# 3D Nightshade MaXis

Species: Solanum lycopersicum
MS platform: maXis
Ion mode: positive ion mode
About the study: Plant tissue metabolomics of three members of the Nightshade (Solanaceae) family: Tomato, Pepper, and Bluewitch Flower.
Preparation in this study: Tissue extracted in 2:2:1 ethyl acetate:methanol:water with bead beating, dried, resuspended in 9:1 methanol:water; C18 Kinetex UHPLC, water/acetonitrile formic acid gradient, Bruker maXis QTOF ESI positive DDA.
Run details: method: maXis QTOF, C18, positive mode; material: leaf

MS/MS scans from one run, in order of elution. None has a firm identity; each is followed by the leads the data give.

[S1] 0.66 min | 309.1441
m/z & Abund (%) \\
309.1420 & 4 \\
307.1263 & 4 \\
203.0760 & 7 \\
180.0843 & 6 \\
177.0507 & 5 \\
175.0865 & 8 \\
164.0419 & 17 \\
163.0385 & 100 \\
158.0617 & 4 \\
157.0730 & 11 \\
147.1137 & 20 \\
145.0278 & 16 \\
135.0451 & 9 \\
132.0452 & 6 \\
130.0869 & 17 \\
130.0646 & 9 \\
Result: [M+H]+ of C15H20N2O5; probably Caffeoyl lysine, NC(CCCCNC(=O)C=Cc1ccc(O)c(O)c1)C(=O)O or a near isomer. (p = 0.82).
Candidates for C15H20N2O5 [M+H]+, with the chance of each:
Caffeoyl lysine, NC(CCCCNC(=O)C=Cc1ccc(O)c(O)c1)C(=O)O 34%
NCCCCC(NC(=O)C=Cc1ccc(O)c(O)c1)C(=O)O (in silico) 8%
something else 58%

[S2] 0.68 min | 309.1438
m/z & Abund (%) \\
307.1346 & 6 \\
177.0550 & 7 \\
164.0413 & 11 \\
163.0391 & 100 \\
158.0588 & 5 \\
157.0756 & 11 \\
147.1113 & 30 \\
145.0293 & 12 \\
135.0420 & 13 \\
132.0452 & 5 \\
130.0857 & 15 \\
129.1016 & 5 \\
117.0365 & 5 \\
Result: [M+H]+ of C15H20N2O5; probably Caffeoyl lysine, NC(CCCCNC(=O)C=Cc1ccc(O)c(O)c1)C(=O)O or a near isomer. (p = 0.84).
Candidates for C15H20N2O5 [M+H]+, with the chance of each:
Caffeoyl lysine, NC(CCCCNC(=O)C=Cc1ccc(O)c(O)c1)C(=O)O 35%
NCCCCC(NC(=O)C=Cc1ccc(O)c(O)c1)C(=O)O (in silico) 8%
something else 57%

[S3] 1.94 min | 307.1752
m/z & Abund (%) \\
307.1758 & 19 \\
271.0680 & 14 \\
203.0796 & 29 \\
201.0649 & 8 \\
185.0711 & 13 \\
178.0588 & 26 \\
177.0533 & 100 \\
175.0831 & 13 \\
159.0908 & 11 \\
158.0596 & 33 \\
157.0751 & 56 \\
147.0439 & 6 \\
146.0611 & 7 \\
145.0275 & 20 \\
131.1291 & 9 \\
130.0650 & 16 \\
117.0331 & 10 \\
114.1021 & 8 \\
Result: [M+H]+ of C15H22N4O3; best candidate, uncertain: Feruloyl agmatine, COc1cc(C=CC(=O)NCCCCNC(=N)N)ccc1O. Class: Cinnamic acids and derivatives. (p = 0.65).
Candidates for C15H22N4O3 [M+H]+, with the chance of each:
Feruloyl agmatine, COc1cc(C=CC(=O)NCCCCNC(=N)N)ccc1O 65%
something else 35%

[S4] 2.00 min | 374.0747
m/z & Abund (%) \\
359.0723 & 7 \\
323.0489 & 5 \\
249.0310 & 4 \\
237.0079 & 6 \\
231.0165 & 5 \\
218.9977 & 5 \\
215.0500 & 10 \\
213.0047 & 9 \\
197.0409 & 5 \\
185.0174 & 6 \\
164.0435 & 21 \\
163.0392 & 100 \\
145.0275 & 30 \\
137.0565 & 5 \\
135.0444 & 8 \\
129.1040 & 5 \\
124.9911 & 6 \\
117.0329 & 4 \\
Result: Formula: undetermined. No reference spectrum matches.

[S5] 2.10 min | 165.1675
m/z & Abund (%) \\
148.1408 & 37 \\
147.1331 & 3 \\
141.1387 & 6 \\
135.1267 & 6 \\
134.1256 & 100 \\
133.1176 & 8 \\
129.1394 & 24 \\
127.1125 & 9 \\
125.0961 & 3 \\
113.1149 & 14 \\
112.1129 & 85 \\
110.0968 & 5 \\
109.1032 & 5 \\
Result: Precursor loses NH3 to 148.1408, CH5N to 134.1256. Formula: undetermined. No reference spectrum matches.

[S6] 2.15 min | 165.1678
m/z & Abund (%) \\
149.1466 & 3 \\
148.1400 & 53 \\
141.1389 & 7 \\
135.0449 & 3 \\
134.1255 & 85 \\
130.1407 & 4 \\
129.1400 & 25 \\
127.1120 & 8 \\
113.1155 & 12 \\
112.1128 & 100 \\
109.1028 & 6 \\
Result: Precursor loses CH5N to 134.1255. Formula: undetermined. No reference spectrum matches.

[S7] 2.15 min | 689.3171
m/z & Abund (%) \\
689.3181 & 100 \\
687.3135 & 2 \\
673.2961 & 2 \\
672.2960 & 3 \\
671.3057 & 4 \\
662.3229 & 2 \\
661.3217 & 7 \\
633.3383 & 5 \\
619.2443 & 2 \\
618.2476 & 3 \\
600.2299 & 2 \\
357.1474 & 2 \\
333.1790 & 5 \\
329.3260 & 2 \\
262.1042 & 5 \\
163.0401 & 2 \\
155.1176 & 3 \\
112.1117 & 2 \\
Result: Precursor loses CO to 661.3217. Fragments with one fitting formula: 112.1117 C7H14N+. Formula: undetermined. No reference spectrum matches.

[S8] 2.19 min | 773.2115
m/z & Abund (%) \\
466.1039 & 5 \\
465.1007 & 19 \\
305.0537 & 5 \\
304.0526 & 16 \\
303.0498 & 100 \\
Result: [M+H]+ of C33H40O21; a weak lead is quercetin 3-rutinoside-7-galactoside, CC1OC(OCC2OC(Oc3c(-c4ccc(O)c(O)c4)oc4cc(OC5OC(CO)C(O)C(O)C5O)cc(O)c4c3=O)C(O)C(O)C2O)C(O)C(O)C1O or something close to it. Class: Flavonoids. This scan alone may not settle the call. (p = 0.67)

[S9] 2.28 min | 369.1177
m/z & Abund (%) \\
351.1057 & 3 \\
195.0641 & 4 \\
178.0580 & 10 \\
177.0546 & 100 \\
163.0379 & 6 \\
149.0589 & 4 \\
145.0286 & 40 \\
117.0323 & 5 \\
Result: [M+H]+ of C17H20O9; best candidate, uncertain: 3-O-Feruloylquinic acid, COc1cc(C=CC(=O)OC2CC(O)(C(=O)O)CC(O)C2O)ccc1O. This scan alone may not settle the call. (p = 0.57).
Candidates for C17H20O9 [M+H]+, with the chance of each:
3-O-Feruloylquinic acid, COc1cc(C=CC(=O)OC2CC(O)(C(=O)O)CC(O)C2O)ccc1O 57%
4-Feruloylquinic acid, COc1cc(C=CC(=O)OC2C(O)CC(O)(C(=O)O)CC2O)ccc1O 15%
Methyl chlorogenate, COC(=O)C1(O)CC(O)C(O)C(OC(=O)C=Cc2ccc(O)c(O)c2)C1 4%
something else 24%

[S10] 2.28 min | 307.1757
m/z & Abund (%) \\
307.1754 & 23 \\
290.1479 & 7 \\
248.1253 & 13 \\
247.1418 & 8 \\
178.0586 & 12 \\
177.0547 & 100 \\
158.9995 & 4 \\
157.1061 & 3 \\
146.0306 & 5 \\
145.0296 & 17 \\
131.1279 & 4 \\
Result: [M+H]+ of C15H22N4O3, probably Feruloyl agmatine, COc1cc(C=CC(=O)NCCCCNC(=N)N)ccc1O. Class: Cinnamic acids and derivatives. This scan alone may not settle the call. (p = 0.72).
Candidates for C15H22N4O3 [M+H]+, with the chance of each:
Feruloyl agmatine, COc1cc(C=CC(=O)NCCCCNC(=N)N)ccc1O 72%
something else 28%

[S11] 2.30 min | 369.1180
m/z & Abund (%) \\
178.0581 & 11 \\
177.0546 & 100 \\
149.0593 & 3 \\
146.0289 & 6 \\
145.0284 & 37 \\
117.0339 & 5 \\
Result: [M+H]+ of C17H20O9; best candidate, uncertain: 3-O-Feruloylquinic acid, COc1cc(C=CC(=O)OC2CC(O)(C(=O)O)CC(O)C2O)ccc1O. Class: Organooxygen compounds. (p = 0.67).
Candidates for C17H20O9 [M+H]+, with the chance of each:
3-O-Feruloylquinic acid, COc1cc(C=CC(=O)OC2CC(O)(C(=O)O)CC(O)C2O)ccc1O 67%
COc1ccc(C=CC(=O)OC2CC(O)(C(=O)O)CC(O)C2O)cc1O 8%
4-Feruloylquinic acid, COc1cc(C=CC(=O)OC2C(O)CC(O)(C(=O)O)CC2O)ccc1O 4%
something else 21%

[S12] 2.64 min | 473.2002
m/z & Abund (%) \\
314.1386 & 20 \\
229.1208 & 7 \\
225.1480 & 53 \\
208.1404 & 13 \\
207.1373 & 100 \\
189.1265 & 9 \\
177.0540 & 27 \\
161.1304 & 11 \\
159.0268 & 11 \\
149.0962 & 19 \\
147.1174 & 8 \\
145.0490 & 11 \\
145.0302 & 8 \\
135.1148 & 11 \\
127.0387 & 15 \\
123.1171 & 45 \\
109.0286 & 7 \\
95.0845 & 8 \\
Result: Precursor loses C12H20O10 to 149.0962. Likely formula C22H32O11 ([M+H]+, ion C22H33O11+). This ion alone may not settle the call. (p = 0.86)

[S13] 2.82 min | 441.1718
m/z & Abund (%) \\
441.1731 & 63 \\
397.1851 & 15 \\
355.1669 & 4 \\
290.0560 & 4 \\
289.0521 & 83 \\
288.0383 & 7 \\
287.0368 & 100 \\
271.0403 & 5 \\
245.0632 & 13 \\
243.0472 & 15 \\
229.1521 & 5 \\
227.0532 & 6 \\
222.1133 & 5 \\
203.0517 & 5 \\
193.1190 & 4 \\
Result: Likely formula C19H30O10 ([M+Na]+, ion C19H30NaO10+). This scan alone may not settle the call. (p = 0.93).
Candidates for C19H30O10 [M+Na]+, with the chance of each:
CC(C)C1=CC(OC2OC(COC(=O)CC(=O)O)C(O)C(O)C2O)C(C)(O)CC1 15%
C=CC(C)(O)CCC=C(C)COC1OC(COC(=O)CC(=O)O)C(O)C(O)C1O (in silico) 4%
something else 81%

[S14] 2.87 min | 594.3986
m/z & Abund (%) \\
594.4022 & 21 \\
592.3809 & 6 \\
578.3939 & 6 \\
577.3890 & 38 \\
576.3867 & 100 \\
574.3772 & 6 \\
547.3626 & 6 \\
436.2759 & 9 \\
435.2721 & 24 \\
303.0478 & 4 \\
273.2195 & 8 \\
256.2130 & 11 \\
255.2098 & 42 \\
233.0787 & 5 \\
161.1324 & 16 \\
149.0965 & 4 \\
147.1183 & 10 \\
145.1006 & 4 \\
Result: Best ion formula, uncertain: C33H56NO8+. This scan alone may not settle the call.

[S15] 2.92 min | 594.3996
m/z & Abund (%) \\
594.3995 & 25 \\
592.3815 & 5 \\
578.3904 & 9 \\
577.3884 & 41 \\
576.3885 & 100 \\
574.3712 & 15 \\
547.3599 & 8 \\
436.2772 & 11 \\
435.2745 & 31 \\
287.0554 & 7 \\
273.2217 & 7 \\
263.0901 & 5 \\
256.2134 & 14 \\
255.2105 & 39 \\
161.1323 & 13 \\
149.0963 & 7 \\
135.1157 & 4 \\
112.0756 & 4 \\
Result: Precursor loses H2O to 576.3885. Best ion formula, uncertain: C33H56NO8+. Class: Steroids and steroid derivatives. This scan alone may not settle the call. (p = 0.83)

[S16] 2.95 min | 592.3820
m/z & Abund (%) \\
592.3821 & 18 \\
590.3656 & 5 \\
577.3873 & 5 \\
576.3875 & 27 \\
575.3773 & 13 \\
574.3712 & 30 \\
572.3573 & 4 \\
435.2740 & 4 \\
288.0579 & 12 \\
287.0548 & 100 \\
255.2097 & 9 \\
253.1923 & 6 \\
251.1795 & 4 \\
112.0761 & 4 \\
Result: Precursor loses H2O to 574.3712. Best ion formula, uncertain: C33H54NO8+. Class: Steroids and steroid derivatives. This scan alone may not settle the call. (p = 0.84)

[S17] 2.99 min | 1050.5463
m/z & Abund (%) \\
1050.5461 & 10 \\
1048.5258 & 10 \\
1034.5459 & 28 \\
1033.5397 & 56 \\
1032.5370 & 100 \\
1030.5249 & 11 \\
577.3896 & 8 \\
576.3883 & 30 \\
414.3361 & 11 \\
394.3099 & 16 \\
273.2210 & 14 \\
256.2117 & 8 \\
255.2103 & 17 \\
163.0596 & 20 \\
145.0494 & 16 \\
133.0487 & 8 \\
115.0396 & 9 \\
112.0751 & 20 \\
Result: Precursor loses H2O to 1032.5370. Likely formula C50H83NO22 ([M+H]+, ion C50H84NO22+). Class: Steroids and steroid derivatives. (p = 0.78).
Candidates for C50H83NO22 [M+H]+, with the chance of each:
Lycoperoside H, CC1CNC2C(C)C3C(CC4C5CCC6CC(OC7OC(CO)C(OC8OC(CO)C(O)C(OC9OCC(O)C(O)C9O)C8OC8OC(CO)C(O)C(O)C8O)C(O)C7O)CCC6(C)C5CCC43C)OC2(O)C1 10%
CC1CNC2(OC3CC4C5CCC6CC(OC7OC(CO)C(OC8OC(CO)C(O)C(OC9OCC(O)C(O)C9O)C8OC8OC(CO)C(O)C(O)C8O)C(O)C7O)CCC6(C)C5CCC4(C)C3C2C)C(O)C1 (in silico) 8%
CC1CCC2(CC3OC4C5CCC6CC(OC7OC(CO)C(OC8C(CO)OC(O)C(OOC9OC(CO)C(O)C(O)C9O)C8OC8CC(O)C(O)C(O)O8)C(O)C7O)CCC6(C)C5CCC4(C)C3C2C)NC1 4%
something else 78%

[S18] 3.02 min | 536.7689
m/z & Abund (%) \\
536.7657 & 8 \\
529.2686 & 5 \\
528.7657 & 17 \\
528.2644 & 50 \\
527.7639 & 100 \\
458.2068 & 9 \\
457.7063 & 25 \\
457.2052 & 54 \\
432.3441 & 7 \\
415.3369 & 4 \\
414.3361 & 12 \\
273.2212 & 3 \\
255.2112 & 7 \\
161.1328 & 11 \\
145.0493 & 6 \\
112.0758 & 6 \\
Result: Fragments with one fitting formula: 161.1328 C12H17+, 112.0758 C6H10NO+. Formula: undetermined. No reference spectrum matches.

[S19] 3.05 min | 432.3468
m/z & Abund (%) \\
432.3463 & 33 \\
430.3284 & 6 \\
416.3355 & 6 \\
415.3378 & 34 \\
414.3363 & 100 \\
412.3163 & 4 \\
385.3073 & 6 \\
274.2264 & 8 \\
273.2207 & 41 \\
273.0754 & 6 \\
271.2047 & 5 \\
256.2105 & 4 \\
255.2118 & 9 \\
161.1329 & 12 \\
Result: Precursor loses H2O to 414.3363. Likely formula C27H45NO3 ([M+H]+, ion C27H46NO3+). Class: Steroids and steroid derivatives. This scan alone may not settle the call. (p = 0.92).
Candidates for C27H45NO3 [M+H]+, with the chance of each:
CC1CNC2(OC3CC4C5CCC6CC(O)CCC6(C)C5CCC4(C)C3C2C)C(O)C1 16%
Peimine, CC1CCC2N(C1)CC1C3CC4C(CC(O)C5CC(O)CCC54C)C3CCC1C2(C)O 8%
CC1CNC2C(C)C3C(CC4C5CCC6CC(O)CCC6(C)C5CCC43C)OC2(O)C1 8%
CC1CNC2(CC1O)OC1CC3C4CCC5CC(O)CCC5(C)C4CCC3(C)C1C2C 4%
something else 64%

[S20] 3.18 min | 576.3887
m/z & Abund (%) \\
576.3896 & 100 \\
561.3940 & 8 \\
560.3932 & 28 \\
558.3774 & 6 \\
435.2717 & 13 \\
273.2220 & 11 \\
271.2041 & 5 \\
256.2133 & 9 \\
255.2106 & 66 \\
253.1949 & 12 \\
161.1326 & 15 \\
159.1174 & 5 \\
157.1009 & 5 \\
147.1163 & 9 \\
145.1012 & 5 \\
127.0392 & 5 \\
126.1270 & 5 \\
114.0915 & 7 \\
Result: [M+H]+ of C33H53NO7; a weak lead is 3beta-{O-glucopyranosyloxy}-22alphaN-spirosol-5-ene, CC1CCC2(NC1)OC1CC3C4CC=C5CC(OC6OC(CO)C(O)C(O)C6O)CCC5(C)C4CCC3(C)C1C2C or something close to it. Class: Steroids and steroid derivatives. (p = 0.56).
Candidates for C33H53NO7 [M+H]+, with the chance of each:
3beta-{O-glucopyranosyloxy}-22alphaN-spirosol-5-ene, CC1CCC2(NC1)OC1CC3C4CC=C5CC(OC6OC(CO)C(O)C(O)C6O)CCC5(C)C4CCC3(C)C1C2C 56%
CC1CC(O)C2C(C)C3C(CC4C5CC=C6CC(OC7OC(CO)C(O)C(O)C7O)CCC6(C)C5CCC43C)N2C1 4%
something else 40%

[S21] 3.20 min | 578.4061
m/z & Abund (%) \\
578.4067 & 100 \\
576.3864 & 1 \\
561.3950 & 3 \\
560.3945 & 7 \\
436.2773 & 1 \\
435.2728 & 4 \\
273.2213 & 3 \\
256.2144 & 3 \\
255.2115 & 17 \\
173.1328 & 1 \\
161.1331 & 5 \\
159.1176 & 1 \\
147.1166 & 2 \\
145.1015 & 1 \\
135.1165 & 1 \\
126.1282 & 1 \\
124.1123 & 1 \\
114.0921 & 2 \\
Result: [M+H]+ of C33H55NO7; probably CC1CCC2(NC1)OC1CC3C4CCC5CC(OC6OC(CO)C(O)C(O)C6O)CCC5(C)C4CCC3(C)C1C2C or a near isomer. Class: Steroids and steroid derivatives. (p = 0.71).
Candidates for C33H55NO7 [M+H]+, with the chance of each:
CC1CCC2(NC1)OC1CC3C4CCC5CC(OC6OC(CO)C(O)C(O)C6O)CCC5(C)C4CCC3(C)C1C2C 71%
something else 29%

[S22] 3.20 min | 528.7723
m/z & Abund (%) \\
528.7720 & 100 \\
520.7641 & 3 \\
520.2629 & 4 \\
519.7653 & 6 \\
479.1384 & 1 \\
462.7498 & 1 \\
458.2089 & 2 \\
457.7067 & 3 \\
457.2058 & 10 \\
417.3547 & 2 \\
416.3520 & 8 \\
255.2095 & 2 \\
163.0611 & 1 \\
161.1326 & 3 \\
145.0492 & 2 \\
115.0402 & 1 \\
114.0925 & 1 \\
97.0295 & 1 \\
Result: Fragments with one fitting formula: 161.1326 C12H17+. Formula: undetermined. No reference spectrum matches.

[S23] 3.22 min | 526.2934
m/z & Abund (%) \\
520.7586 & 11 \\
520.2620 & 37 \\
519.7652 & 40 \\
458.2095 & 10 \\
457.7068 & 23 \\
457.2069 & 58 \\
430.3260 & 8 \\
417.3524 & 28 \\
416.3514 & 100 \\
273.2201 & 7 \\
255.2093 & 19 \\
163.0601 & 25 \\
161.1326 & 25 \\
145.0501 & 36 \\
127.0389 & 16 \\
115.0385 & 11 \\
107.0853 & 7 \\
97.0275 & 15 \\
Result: Fragments with one fitting formula: 161.1326 C12H17+, 115.0385 C5H7O3+, 107.0853 C8H11+. Formula: undetermined. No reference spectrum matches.

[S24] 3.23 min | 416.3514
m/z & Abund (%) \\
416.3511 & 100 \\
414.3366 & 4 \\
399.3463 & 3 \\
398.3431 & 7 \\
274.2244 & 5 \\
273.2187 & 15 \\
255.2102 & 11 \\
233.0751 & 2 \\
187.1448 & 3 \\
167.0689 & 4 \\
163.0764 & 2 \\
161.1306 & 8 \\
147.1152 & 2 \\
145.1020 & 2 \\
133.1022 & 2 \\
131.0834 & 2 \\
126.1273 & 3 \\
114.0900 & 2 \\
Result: Precursor loses H2O to 398.3431. Composition C27H46NO2+; not identified further. This scan alone may not settle the call.

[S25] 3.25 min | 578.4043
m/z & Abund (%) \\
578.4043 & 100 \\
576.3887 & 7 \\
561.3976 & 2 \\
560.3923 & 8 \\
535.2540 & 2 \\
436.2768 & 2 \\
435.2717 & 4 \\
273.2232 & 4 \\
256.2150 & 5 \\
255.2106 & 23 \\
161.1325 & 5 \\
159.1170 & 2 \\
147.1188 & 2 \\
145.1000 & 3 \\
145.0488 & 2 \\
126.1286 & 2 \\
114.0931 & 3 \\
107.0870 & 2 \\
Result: Composition C33H56NO7+; not identified further. Class: Steroids and steroid derivatives. This scan alone may not settle the call. (p = 0.96)
